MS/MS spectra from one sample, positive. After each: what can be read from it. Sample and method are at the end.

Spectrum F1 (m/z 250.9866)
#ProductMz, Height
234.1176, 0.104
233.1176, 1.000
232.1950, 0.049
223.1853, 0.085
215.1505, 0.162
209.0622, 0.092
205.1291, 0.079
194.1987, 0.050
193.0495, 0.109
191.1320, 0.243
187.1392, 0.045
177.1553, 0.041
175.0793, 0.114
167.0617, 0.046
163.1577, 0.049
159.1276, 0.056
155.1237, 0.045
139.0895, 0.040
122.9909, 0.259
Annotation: Reads as inorganic or metal-containing ion. A better scan would help confirm this. Retention 76.1 min.

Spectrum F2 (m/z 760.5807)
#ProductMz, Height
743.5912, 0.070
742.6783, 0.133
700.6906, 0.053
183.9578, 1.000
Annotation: Ion formula probably C42H83NO8P+. A better scan would help confirm this. Some main peaks are unassigned, so the spectrum may be mixed. Retention 76.2 min.

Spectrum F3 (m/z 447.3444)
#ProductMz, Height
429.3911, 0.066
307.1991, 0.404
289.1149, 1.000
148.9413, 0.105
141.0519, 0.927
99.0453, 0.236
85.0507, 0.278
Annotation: Ion formula probably C28H47O4+. A better scan would help confirm this. Some main peaks are unassigned, so the spectrum may be mixed. Retention 76.2 min.

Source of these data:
Organism: Homo sapiens
MS platform: LTQ Orbitrap Velos
Preparation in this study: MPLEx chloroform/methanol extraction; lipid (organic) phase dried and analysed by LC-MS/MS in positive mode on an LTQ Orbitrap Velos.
Material: Calu-3 2B4 cells
Time: 7 hours
Method: lipidomics, positive mode
Treatment: MERS-CoV expressing RFP infection
Dataset: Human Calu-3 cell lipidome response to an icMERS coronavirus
